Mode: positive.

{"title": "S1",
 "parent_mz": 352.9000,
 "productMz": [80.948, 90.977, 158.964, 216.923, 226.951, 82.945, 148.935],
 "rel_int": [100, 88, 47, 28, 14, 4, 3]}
Likely inorganic or metal-containing ion. Estimated probability 0.80. Eluted at 0.6 min.

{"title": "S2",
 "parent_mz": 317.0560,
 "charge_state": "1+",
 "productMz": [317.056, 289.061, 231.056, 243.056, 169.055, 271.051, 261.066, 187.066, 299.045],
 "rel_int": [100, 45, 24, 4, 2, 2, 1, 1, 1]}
Mass differences fit CO to 289.061, C3H2O3 to 231.056. Formula candidates: C10H13N4O6S+, score 0.13. Eluted at 0.7 min.

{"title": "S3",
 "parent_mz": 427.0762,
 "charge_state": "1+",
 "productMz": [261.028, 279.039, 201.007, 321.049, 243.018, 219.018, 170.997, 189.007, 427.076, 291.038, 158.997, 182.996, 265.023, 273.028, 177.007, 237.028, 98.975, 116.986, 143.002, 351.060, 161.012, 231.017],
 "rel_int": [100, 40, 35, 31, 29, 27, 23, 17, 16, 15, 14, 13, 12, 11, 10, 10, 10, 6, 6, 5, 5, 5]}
Mass differences fit C6H10O5 to 265.023. Formula candidates: C16H21NaO10P+, score 0.19; C11H25O13P2+, score 0.16; C12H19N4O11S+, score 0.09. Eluted at 0.7 min.

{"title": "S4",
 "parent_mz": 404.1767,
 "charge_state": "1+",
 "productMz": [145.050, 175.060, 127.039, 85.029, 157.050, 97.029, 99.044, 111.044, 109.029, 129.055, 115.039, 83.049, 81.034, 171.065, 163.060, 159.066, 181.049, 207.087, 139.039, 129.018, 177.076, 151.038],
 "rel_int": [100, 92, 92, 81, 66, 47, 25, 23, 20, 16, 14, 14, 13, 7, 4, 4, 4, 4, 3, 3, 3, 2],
 "annotation": ["C6H9O4+", "C7H11O5+", "C6H7O3+", "C4H5O2+", "C7H9O4+", "C5H5O2+", "C5H7O2+", "C6H7O2+", "C6H5O2+", "C6H9O3+", "C5H7O3+", "C5H7O+", "C5H5O+", "C8H11O4+", "C6H11O5+", "", "", "", "", "", "", ""]}
Ion formula probably C14H30NO12+. Estimated probability 0.59. Eluted at 0.9 min.

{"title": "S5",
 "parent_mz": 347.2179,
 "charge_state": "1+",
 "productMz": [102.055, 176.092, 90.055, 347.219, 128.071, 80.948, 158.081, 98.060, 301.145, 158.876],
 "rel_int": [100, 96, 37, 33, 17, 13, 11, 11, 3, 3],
 "annotation": ["C4H8NO2+", "C7H14NO4+ loss of C9H17NO2", "C3H8NO2+", "precursor", "C6H10NO2+", "", "C7H12NO3+ loss of C9H19NO3", "C5H8NO+", "", ""]}
Ion formula probably C16H31N2O6+. Estimated probability 0.62. Eluted at 3.9 min.

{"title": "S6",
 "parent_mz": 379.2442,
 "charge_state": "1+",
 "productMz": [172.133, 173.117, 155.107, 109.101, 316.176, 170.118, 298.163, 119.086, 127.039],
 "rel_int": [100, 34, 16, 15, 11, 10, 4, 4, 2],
 "annotation": ["C9H18NO2+", "C9H17O3+", "C9H15O2+", "C8H13+", "C15H26NO6+ loss of C2H9NO", "C9H16NO2+", "", "", ""]}
Ion formula probably C17H35N2O7+. Another ion of the same compound would help confirm this. Estimated probability 0.60. Eluted at 3.9 min.

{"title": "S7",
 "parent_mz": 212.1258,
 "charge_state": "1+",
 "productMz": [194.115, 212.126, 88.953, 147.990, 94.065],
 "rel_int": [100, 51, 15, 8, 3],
 "annotation": ["C9H17NNaO2+ loss of H2O", "precursor", "", "", ""]}
Ion formula probably C9H19NNaO3+. Estimated probability 0.57. Eluted at 4.1 min.
Possible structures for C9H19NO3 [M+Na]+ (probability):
- CCC(C)C(C)NC(CO)C(=O)O, p=0.07
- 2-(hexylamino)-3-hydroxypropanoic acid, CCCCCCNC(CO)C(=O)O, p=0.06
- CCCC(C)NC(C(=O)O)C(C)O, p=0.05
- not listed, p=0.82

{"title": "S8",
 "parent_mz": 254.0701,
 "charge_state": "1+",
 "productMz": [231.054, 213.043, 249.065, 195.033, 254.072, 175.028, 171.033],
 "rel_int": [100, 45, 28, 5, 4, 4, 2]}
Likely metal adduct ion. Estimated probability 0.73. Eluted at 4.4 min.

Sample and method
Source given for the study: environmental samples
Mass spectrometer: Q Exactive
Setting: coral reef, Moorea
Material: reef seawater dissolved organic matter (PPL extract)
Extract: solid-phase extraction (PPL)
Data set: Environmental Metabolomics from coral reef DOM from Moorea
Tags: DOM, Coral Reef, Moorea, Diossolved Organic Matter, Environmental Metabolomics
